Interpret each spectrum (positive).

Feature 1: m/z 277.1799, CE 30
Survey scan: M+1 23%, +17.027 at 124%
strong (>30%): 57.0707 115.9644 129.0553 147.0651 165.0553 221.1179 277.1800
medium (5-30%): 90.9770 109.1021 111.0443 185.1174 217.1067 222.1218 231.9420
Best ion formula, uncertain: C17H25O3+. Estimated probability 0.77. Eluted at 278 s.
Annotated peaks: 57.0707 C4H9+ | 109.1021 C8H13+ loss of C9H12O3 | 111.0443 C6H7O2+ loss of C11H18O | 129.0553 C6H9O3+ loss of C11H16 | 165.0553 C9H9O3+ loss of C8H16 | 185.1174 C10H17O3+ loss of C7H8 | 221.1179 C13H17O3+ loss of C4H8 | 277.1800 C17H25O3+ precursor

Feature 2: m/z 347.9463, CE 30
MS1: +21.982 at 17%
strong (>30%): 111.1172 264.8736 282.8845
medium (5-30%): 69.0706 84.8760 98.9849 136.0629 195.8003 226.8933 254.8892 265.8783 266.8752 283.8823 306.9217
Likely inorganic or metal-containing ion. Estimated probability 0.80. Eluted at 295 s.

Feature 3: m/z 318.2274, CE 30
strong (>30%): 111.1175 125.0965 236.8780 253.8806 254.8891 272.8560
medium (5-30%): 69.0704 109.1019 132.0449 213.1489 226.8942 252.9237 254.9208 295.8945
The ion is C16H32NO5+. Much of the strong signal is not assigned to this ion. The spectrum may be mixed. Eluted at 315 s.

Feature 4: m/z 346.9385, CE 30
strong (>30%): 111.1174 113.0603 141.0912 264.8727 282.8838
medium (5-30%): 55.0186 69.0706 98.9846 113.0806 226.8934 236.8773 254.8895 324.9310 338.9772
No formula scored well. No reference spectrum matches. The spectrum may be mixed. Eluted at 325 s.

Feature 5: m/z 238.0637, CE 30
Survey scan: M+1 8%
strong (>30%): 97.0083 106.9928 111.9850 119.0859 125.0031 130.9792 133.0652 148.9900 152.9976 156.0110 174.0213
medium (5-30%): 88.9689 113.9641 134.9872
No formula scored well. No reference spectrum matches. Eluted at 330 s.

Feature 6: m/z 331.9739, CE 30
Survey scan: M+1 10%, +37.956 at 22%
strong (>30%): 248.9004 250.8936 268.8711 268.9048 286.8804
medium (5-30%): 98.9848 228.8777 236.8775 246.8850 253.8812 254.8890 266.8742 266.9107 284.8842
Likely inorganic or metal-containing ion. Estimated probability 0.80. Eluted at 343 s.

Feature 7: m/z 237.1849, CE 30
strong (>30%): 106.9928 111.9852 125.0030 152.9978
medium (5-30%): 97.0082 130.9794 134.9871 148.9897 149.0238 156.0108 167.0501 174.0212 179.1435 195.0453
Best ion formula, uncertain: C15H25O2+. The call may need more than this one scan. Much of the strong signal is not assigned to this ion. The spectrum may be mixed. Eluted at 349 s.

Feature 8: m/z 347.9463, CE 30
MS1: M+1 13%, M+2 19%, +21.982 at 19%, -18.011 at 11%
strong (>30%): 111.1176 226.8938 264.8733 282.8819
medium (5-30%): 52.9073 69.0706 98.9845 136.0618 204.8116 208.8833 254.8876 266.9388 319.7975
Likely inorganic or metal-containing ion. Estimated probability 0.80. Eluted at 361 s.

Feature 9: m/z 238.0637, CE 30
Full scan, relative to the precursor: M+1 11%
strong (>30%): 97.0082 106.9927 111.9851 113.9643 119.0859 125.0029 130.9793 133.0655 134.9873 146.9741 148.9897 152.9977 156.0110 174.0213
No formula scored well. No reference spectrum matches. Eluted at 363 s.

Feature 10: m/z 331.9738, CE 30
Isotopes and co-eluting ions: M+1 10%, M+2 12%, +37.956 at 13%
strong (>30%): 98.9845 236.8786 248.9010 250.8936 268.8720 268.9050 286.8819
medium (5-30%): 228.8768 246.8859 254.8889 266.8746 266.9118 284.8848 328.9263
Likely inorganic or metal-containing ion. Estimated probability 0.80. Eluted at 371 s.

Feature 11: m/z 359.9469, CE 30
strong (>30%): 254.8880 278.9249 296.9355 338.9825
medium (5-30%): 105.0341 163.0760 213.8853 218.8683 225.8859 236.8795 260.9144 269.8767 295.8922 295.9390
Likely inorganic or metal-containing ion. Estimated probability 0.80. Eluted at 378 s.

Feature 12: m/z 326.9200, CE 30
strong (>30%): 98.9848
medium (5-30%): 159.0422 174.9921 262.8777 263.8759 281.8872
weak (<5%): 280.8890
Likely inorganic or metal-containing ion. Estimated probability 0.80. The spectrum may be mixed. Eluted at 390 s.

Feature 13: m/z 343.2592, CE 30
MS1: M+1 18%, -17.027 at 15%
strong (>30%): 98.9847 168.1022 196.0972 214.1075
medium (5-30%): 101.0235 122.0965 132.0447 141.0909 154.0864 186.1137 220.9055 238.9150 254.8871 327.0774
Best ion formula, uncertain: C18H35N2O4+. Estimated probability 0.58. Eluted at 397 s.
Annotated peaks: 101.0235 C4H5O3+ | 122.0965 C8H12N+ | 132.0447 C8H6NO+ | 141.0909 C8H13O2+ | 154.0864 C8H12NO2+ loss of C10H23NO2 | 168.1022 C9H14NO2+ loss of C9H21NO2 | 186.1137 C9H16NO3+ loss of C9H19NO | 214.1075 C10H16NO4+ loss of C8H19N

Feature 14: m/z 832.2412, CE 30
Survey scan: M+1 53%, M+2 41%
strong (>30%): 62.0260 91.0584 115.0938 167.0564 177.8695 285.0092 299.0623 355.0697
Likely siloxane background ion. Estimated probability 0.95. Eluted at 409 s.

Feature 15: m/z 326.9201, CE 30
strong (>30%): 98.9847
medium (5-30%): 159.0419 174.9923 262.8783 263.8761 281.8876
Likely inorganic or metal-containing ion. Estimated probability 0.80. The spectrum may be mixed. Eluted at 411 s.

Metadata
Study organism: Reticulitermes speratus
Instrument: Q Exactive
Sample metadata: isolate: QF_MT548; tissue: Queen food; organism: Reticulitermes speratus
